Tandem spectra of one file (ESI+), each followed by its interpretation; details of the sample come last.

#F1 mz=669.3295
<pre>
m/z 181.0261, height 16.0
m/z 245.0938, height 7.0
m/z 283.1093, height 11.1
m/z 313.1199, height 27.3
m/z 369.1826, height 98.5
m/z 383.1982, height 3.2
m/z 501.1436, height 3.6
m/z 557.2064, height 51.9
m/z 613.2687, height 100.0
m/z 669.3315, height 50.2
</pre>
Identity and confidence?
Mass differences fit C4H8 to 613.2687. Candidate ion formulas, none certain: C41H46N2NaO5+ (100% of fragment height). Eluted at 8.1 min.

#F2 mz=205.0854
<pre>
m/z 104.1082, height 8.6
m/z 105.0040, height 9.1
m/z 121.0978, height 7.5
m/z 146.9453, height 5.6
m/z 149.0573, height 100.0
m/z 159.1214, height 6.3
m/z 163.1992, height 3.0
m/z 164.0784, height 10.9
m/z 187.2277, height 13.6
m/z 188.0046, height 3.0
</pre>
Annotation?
Best ion formula, uncertain: C12H13O3+. A better scan would help confirm this. Some main peaks are unassigned, so the spectrum may be mixed. Eluted at 7.6 min.

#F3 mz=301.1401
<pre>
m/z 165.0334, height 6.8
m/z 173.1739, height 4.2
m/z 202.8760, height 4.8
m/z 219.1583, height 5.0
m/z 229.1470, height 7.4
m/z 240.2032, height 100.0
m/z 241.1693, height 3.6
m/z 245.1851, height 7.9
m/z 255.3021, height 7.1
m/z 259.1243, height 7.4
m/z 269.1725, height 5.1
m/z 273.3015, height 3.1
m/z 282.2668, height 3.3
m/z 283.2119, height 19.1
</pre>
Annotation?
Ion formula C16H22NaO4+; adduct and structure open. Another ion of the same compound would help confirm this. Eluted at 8.4 min.

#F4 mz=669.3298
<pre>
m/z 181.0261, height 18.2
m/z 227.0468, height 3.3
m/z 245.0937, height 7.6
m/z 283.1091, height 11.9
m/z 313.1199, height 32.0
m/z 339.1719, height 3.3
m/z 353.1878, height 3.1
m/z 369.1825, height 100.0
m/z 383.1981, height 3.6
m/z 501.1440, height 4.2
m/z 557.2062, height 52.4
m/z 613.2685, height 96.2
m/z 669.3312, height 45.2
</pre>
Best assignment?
Mass differences fit C4H8 to 613.2685. Candidate ion formulas, none certain: C41H46N2NaO5+ (100% of fragment height). Eluted at 8.8 min.

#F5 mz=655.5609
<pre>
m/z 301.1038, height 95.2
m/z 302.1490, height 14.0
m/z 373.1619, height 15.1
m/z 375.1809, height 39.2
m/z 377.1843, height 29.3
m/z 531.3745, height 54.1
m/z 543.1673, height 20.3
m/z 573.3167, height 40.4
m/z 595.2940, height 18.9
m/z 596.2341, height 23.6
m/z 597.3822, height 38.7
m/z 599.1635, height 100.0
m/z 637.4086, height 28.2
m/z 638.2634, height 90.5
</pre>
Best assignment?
Best ion formula, uncertain: C38H75N2O6+. A better scan would help confirm this. Eluted at 8.7 min.

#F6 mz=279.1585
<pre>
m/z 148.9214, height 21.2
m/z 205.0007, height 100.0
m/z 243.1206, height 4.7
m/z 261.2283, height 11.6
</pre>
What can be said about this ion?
Ion formula C16H23O4+; adduct and structure open. A better scan would help confirm this. Some main peaks are unassigned, so the spectrum may be mixed. Eluted at 8.1 min.

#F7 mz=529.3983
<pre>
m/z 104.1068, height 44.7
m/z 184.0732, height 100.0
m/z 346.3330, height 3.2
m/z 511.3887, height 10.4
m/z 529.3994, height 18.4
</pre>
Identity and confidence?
Mass differences fit H2O to 511.3887. Candidate ion formulas, none certain: C32H53N2O4+ (88% of fragment height); C25H58N2O7P+ (100% of fragment height). The first would be C32H52N2O4 as [M+H]+. Under C32H53N2O4+: main product ions: 511.3887 C32H51N2O3+, 104.1068 C5H14NO+. Eluted at 7.9 min.

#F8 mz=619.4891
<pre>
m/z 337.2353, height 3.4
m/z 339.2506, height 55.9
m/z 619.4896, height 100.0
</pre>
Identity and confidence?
Best ion formula, uncertain: C36H68NaO6+. (p = 0.61). Eluted at 8.6 min.
Peak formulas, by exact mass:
337.2353 = C18H34NaO4+
339.2506 = C18H36NaO4+
619.4896 = precursor

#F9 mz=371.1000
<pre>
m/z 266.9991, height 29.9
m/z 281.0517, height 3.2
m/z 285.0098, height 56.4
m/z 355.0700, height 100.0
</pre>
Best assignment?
Reads as siloxane background ion. (p = 0.95). Eluted at 8.6 min.

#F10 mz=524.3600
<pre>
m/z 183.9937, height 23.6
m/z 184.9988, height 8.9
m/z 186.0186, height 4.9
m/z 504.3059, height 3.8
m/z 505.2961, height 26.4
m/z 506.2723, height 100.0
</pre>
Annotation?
Best ion formula, uncertain: C26H53NO7P+. What was isolated is the M+2 isotope of that ion. Eluted at 7.8 min.

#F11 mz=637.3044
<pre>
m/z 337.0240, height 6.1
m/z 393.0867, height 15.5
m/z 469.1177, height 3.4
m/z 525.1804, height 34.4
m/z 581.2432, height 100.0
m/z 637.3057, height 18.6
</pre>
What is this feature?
Tentatively CC(C)(C)c1ccc(OP2(=O)OCC3(CO2)COP(=O)(Oc2ccc(C(C)(C)C)cc2C(C)(C)C)OC3)c(C(C)(C)C)c1 (C33H50O8P2, [M+H]+). A better scan would help confirm this. (p = 0.60). Eluted at 8.6 min.
Chance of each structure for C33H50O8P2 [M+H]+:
CC(C)(C)c1ccc(OP2(=O)OCC3(CO2)COP(=O)(Oc2ccc(C(C)(C)C)cc2C(C)(C)C)OC3)c(C(C)(C)C)c1, p=60%
something else, p=40%
Peak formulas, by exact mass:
337.0240 = C11H15O8P2+
393.0867 = C15H23O8P2+
525.1804 = C25H35O8P2+
581.2432 = C29H43O8P2+
637.3057 = precursor

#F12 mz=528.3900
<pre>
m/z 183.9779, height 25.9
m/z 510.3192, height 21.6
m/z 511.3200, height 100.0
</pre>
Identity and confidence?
Best ion formula, uncertain: C29H54NO7+. A better scan would help confirm this. Some main peaks are unassigned, so the spectrum may be mixed. Eluted at 7.7 min.

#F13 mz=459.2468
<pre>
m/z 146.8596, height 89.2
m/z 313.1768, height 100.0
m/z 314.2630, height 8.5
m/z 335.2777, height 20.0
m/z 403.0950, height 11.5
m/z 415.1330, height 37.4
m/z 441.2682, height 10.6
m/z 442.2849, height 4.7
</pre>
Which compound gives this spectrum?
Best ion formula, uncertain: C21H41NaO7P+. A better scan would help confirm this. Eluted at 7.6 min.

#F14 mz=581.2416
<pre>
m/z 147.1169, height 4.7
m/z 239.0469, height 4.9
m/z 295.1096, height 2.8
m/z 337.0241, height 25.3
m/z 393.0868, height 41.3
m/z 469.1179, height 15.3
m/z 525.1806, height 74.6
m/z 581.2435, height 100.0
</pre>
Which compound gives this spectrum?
Mass differences fit C4H8 to 525.1806. By mass alone: 147.1169 C11H15+. Candidate ion formulas, none certain: C29H43O8P2+ (97% of fragment height). Eluted at 7.9 min.

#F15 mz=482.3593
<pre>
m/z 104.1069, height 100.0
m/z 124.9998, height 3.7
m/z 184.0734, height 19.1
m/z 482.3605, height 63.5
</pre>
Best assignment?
Probably LPC O-16:0, C24H52NO6P, as [M+H]+. (p = 0.84). Eluted at 8.2 min.
Peak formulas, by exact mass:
104.1069 = C5H14NO+
184.0734 = C5H15NO4P+
482.3605 = precursor

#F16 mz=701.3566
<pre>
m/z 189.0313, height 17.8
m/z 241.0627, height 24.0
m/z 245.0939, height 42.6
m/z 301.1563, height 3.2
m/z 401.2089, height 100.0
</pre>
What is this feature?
Best ion formula, uncertain: C35H59O10P2+. (p = 0.75). Eluted at 8.5 min.
Peak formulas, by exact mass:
189.0313 = C7H10O4P+
241.0627 = C11H14O4P+
245.0939 = C11H18O4P+
401.2089 = C20H34O6P+

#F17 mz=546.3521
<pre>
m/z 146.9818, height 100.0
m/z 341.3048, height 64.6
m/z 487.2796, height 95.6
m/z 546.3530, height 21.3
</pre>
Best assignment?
Probably LPC 18:0, C26H54NO7P, as [M+Na]+. (p = 0.74). Eluted at 8.7 min.
Peak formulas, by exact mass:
146.9818 = C2H5NaO4P+
341.3048 = C21H41O3+
487.2796 = C23H45NaO7P+
546.3530 = precursor

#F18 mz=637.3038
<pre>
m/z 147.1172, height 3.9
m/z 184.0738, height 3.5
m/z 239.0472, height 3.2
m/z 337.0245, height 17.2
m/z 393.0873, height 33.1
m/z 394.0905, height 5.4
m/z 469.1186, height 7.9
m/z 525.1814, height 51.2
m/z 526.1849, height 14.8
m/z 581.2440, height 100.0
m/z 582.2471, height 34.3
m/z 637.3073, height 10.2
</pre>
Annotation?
Best ion formula, uncertain: C33H51O8P2+. (p = 0.58). Eluted at 7.8 min.
Chance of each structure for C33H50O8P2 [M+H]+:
CC(C)(C)c1ccc(OP2(=O)OCC3(CO2)COP(=O)(Oc2ccc(C(C)(C)C)cc2C(C)(C)C)OC3)c(C(C)(C)C)c1, p=47%
something else, p=53%
Peak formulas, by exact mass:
337.0245 = C11H15O8P2+
393.0873 = C15H23O8P2+
469.1186 = C21H27O8P2+
525.1814 = C25H35O8P2+
581.2440 = C29H43O8P2+
637.3073 = precursor

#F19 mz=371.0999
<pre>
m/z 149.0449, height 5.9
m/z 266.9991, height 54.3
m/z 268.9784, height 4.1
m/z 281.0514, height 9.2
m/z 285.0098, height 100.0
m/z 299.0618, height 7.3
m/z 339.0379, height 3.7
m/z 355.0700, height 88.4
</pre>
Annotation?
Reads as siloxane background ion. A better scan would help confirm this. (p = 0.93). Eluted at 7.8 min.

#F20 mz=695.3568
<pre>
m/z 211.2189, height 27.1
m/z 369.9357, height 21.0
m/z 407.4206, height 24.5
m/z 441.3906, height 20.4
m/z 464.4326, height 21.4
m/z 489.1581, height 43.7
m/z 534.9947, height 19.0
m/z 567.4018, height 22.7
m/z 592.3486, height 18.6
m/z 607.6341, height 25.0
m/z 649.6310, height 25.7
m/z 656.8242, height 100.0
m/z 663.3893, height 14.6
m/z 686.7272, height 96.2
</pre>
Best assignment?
Best ion formula, uncertain: C35H57N2O8P2+. Another ion of the same compound would help confirm this. Some main peaks are unassigned, so the spectrum may be mixed. Eluted at 8.0 min.

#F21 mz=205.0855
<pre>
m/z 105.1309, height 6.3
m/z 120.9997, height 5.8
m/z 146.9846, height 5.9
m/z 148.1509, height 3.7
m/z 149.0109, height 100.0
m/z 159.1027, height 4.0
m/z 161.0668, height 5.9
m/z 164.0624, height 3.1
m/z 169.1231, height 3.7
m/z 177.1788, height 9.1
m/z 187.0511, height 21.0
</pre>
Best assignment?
Best ion formula, uncertain: C12H13O3+. A better scan would help confirm this. Some main peaks are unassigned, so the spectrum may be mixed. Eluted at 8.7 min.

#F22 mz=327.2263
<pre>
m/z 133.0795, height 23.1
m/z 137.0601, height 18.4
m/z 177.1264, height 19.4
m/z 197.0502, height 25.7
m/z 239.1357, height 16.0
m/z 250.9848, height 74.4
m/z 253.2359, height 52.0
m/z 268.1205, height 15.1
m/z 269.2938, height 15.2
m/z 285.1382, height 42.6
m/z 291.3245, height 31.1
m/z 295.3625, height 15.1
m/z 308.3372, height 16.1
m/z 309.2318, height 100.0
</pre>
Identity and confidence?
By mass alone: 137.0601 C8H9O2+. Eluted at 8.9 min.

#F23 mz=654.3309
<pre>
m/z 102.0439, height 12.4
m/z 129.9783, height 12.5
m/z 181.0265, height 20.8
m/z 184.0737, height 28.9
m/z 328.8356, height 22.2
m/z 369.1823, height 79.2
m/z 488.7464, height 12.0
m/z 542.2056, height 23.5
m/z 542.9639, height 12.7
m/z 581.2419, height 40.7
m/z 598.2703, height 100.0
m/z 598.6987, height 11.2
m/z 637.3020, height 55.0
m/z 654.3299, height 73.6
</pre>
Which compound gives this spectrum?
Best ion formula, uncertain: C33H54NO8P2+. A better scan would help confirm this. (p = 0.77). Eluted at 8.2 min.
Peak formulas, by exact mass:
181.0265 = C5H10O5P+
184.0737 = C5H15NO4P+
369.1823 = C19H30O5P+
542.2056 = C25H38NO8P2+
581.2419 = C29H43O8P2+
598.2703 = C29H46NO8P2+
654.3299 = precursor

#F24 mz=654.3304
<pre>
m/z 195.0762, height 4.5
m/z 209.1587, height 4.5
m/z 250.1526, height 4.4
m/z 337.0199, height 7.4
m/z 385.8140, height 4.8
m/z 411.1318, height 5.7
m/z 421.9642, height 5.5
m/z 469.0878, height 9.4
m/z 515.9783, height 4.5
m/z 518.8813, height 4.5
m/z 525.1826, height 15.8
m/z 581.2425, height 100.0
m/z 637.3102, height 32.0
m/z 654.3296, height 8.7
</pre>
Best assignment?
Best ion formula, uncertain: C33H54NO8P2+. (p = 0.58). Eluted at 7.8 min.
Chance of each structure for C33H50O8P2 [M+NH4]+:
CC(C)(C)c1ccc(OP2(=O)OCC3(CO2)COP(=O)(Oc2ccc(C(C)(C)C)cc2C(C)(C)C)OC3)c(C(C)(C)C)c1, p=33%
something else, p=67%
Peak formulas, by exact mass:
411.1318 = C16H29O8P2+
581.2425 = C29H43O8P2+
654.3296 = precursor

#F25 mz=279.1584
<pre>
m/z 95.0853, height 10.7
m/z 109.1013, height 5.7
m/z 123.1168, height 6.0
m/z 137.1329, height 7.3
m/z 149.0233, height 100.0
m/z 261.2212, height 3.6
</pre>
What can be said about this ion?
Likely formula C16H22O4 ([M+H]+, ion C16H23O4+). Class: Benzene and substituted derivatives. (p = 0.99). Eluted at 8.4 min.
Chance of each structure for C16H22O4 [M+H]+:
Dibutyl phthalate, CCCCOC(=O)c1ccccc1C(=O)OCCCC, p=30%
Diisobutyl phthalate, CC(C)COC(=O)c1ccccc1C(=O)OCC(C)C, p=10%
MEHP, CCCCC(CC)COC(=O)c1ccccc1C(=O)O, p=4%
something else, p=56%
Peak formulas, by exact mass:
95.0853 = C7H11+
109.1013 = C8H13+
123.1168 = C9H15+
137.1329 = C10H17+
149.0233 = C8H5O3+

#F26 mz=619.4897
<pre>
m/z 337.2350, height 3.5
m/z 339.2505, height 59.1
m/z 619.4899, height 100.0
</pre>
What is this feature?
Best ion formula, uncertain: C36H68NaO6+. A better scan would help confirm this. (p = 0.82). Eluted at 9.0 min.
Peak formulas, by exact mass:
337.2350 = C18H34NaO4+
339.2505 = C18H36NaO4+
619.4899 = precursor

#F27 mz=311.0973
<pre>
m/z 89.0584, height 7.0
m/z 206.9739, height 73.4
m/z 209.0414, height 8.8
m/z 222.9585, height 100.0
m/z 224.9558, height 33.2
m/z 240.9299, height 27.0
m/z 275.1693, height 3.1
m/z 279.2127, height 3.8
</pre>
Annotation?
Reads as siloxane background ion. A better scan would help confirm this. (p = 0.93). Eluted at 8.2 min.

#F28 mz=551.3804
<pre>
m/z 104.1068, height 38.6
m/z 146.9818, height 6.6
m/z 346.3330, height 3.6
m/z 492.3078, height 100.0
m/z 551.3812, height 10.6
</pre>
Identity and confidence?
Mass differences fit C3H9N to 492.3078. By mass alone: 104.1068 C5H14NO+. Often a marker: 104.1068 (choline); isomers are possible. Eluted at 7.7 min.

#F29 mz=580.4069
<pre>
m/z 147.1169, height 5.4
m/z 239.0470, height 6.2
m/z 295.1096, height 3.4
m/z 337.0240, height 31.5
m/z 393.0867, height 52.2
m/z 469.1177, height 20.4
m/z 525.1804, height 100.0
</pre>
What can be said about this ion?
Best ion formula, uncertain: C28H59N3O7P+. A better scan would help confirm this. Some main peaks are unassigned, so the spectrum may be mixed. Eluted at 7.8 min.

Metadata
Source: Homo sapiens
Mass spectrometer: LTQ Velos ETD
Clinical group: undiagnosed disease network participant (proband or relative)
Method: LC-MS/MS lipidomics, positive mode
Material: blood plasma
Dataset: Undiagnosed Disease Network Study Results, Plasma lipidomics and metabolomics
